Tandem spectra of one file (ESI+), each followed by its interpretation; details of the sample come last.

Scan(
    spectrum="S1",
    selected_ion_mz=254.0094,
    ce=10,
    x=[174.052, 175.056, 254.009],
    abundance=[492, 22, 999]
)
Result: [M+Na]+ of C8H9NO5S, probably Paracetamol sulfate, CC(=O)Nc1ccc(OS(=O)(=O)O)cc1. Class: Organic sulfuric acids and derivatives. Another ion of the same compound would help confirm this.
Fragment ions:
  174.052 C8H9NNaO2+ (loss of SO3)
  254.009 C8H9NNaO5S+ (precursor)

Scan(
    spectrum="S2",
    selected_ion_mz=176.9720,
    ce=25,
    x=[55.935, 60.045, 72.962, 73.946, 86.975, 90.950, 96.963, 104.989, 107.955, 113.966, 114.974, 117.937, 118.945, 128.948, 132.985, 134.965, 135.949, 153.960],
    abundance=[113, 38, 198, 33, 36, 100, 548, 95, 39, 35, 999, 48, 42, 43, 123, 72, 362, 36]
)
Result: Reads as inorganic or metal-containing ion.

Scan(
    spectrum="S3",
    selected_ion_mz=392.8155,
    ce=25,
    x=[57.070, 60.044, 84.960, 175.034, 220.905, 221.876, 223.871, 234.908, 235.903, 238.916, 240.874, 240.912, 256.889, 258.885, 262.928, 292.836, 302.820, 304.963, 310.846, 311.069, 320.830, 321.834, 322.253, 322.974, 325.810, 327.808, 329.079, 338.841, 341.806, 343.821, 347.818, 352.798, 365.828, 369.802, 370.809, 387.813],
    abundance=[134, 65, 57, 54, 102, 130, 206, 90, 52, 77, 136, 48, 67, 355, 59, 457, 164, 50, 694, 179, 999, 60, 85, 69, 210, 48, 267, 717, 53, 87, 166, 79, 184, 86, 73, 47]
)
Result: Reads as inorganic or metal-containing ion.

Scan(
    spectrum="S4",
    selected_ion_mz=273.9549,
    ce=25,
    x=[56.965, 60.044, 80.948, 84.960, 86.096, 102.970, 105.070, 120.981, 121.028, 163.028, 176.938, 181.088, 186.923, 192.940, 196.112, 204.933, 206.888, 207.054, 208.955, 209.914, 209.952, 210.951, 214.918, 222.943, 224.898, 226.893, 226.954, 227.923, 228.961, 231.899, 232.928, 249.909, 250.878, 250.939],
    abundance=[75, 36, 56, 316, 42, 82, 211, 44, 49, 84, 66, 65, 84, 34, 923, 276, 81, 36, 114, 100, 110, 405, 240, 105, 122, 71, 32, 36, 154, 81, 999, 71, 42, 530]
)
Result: Reads as inorganic or metal-containing ion.

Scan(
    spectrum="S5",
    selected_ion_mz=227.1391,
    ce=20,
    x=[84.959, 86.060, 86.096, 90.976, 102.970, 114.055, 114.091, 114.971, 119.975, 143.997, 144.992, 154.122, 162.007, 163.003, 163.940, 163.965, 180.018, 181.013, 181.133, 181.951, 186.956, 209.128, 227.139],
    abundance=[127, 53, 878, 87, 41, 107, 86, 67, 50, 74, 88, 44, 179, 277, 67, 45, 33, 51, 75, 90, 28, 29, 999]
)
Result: Tentative composition C11H19N2O3+.
Fragment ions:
  86.060 C4H8NO+
  86.096 C5H12N+
  114.055 C5H8NO2+
  114.091 C6H12NO+
  154.122 C9H16NO+ (loss of C2H3NO2)
  181.133 C10H17N2O+ (loss of CH2O2)
  227.139 C11H19N2O3+ (precursor)

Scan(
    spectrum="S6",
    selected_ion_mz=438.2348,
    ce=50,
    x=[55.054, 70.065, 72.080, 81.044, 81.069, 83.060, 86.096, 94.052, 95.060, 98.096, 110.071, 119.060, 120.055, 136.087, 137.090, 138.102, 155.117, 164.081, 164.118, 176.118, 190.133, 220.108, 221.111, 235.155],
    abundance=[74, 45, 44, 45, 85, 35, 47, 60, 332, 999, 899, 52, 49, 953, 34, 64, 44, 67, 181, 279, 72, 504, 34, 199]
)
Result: Likely formula C20H31N5O6 ([M+H]+, ion C20H32N5O6+). Class: Carboxylic acids and derivatives. This scan alone may not settle the call.
Fragment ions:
  55.054 C4H7+
  70.065 C4H8N+
  72.080 C4H10N+
  81.044 C4H5N2+
  81.069 C6H9+
  86.096 C5H12N+
  95.060 C5H7N2+
  98.096 C6H12N+
  110.071 C5H8N3+
  119.060 C7H7N2+
  120.055 C6H6N3+
  136.087 C7H10N3+
  138.102 C7H12N3+
  155.117 C8H15N2O+
  164.081 C8H10N3O+
  164.118 C9H14N3+
  176.118 C10H14N3+
  190.133 C11H16N3+
  220.108 C11H14N3O2+
  235.155 C12H19N4O+

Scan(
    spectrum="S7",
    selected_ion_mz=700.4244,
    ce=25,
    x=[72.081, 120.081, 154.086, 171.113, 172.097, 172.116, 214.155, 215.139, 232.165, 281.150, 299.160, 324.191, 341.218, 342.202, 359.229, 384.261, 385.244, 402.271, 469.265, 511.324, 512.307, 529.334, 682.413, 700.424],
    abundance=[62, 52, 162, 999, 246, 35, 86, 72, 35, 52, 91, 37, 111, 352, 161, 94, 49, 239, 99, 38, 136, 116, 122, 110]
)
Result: Tentative composition C32H58N7O10+.
Fragment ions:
  72.081 C4H10N+
  120.081 C8H10N+
  154.086 C8H12NO2+
  171.113 C8H15N2O2+
  172.097 C8H14NO3+
  214.155 C10H20N3O2+
  215.139 C10H19N2O3+
  281.150 C14H21N2O4+
  299.160 C14H23N2O5+
  341.218 C16H29N4O4+
  342.202 C16H28N3O5+
  359.229 C16H31N4O5+
  384.261 C18H34N5O4+
  402.271 C18H36N5O5+
  469.265 C22H37N4O7+
  512.307 C24H42N5O7+
  529.334 C24H45N6O7+
  682.413 C32H56N7O9+ (loss of H2O)
  700.424 C32H58N7O10+ (precursor)

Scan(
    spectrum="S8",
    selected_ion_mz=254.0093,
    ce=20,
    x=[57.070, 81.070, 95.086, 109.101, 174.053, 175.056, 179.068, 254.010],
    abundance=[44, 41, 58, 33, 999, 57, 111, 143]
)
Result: [M+Na]+ of C8H9NO5S, probably Paracetamol sulfate, CC(=O)Nc1ccc(OS(=O)(=O)O)cc1. Class: Organic sulfuric acids and derivatives. Another ion of the same compound would help confirm this.
Fragment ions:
  81.070 C6H9+
  174.053 C8H9NNaO2+ (loss of SO3)
  254.010 C8H9NNaO5S+ (precursor)

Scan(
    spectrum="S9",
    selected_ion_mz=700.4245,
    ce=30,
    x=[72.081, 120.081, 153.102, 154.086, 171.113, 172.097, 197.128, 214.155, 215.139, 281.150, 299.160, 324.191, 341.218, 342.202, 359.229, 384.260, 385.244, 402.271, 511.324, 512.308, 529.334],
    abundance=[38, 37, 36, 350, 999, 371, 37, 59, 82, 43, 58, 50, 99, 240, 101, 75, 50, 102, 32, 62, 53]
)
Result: Tentative composition C32H58N7O10+.
Fragment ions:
  154.086 C8H12NO2+
  171.113 C8H15N2O2+
  172.097 C8H14NO3+
  214.155 C10H20N3O2+
  215.139 C10H19N2O3+
  281.150 C14H21N2O4+
  299.160 C14H23N2O5+
  324.191 C16H26N3O4+
  341.218 C16H29N4O4+
  342.202 C16H28N3O5+
  359.229 C16H31N4O5+
  384.260 C18H34N5O4+
  402.271 C18H36N5O5+
  512.308 C24H42N5O7+
  529.334 C24H45N6O7+

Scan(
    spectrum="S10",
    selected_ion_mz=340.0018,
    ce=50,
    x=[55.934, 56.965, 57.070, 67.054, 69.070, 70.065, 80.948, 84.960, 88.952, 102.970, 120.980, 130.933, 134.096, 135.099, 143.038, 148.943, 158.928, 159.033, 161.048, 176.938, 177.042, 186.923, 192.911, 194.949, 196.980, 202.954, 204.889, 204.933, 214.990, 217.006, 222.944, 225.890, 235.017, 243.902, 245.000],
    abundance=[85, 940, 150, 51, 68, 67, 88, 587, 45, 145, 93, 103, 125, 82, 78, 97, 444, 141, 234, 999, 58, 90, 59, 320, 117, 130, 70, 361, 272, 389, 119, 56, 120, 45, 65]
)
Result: Reads as inorganic or metal-containing ion.

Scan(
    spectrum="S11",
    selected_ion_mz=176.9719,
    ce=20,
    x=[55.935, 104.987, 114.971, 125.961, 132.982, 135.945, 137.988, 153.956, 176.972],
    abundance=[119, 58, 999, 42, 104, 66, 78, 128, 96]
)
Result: Reads as inorganic or metal-containing ion.

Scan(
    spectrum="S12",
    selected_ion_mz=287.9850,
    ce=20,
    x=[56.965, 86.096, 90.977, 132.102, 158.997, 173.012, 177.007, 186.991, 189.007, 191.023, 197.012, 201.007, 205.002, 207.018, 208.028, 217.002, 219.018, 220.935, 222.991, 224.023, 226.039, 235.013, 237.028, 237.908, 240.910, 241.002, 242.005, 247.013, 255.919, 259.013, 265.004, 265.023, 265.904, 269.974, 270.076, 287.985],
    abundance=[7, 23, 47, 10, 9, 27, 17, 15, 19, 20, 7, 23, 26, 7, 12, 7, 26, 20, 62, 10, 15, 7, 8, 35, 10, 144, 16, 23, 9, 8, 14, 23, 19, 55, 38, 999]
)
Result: Reads as metal adduct ion.

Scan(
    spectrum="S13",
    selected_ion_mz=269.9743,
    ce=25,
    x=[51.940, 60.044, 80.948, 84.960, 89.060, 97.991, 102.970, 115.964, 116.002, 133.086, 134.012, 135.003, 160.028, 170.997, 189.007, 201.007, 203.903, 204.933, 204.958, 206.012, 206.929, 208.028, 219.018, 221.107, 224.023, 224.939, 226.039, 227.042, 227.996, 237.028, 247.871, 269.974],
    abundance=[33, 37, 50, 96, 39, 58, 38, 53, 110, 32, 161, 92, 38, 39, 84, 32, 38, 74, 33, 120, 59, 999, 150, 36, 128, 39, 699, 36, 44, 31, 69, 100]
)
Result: Reads as metal adduct ion.

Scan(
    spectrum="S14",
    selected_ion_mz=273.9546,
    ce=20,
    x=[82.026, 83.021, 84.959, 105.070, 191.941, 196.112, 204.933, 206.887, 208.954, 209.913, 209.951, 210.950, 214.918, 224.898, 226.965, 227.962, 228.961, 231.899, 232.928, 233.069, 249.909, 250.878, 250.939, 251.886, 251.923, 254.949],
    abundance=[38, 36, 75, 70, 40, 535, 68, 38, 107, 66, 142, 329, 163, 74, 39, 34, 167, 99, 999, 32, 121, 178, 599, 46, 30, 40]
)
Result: Reads as inorganic or metal-containing ion.

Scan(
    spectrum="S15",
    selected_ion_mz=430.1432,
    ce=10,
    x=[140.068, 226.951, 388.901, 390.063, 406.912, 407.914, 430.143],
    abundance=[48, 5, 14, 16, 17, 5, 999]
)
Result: Tentative composition C21H24N3O5S+. This scan alone may not settle the call.

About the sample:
Organism listed for the study: Homo sapiens
Title: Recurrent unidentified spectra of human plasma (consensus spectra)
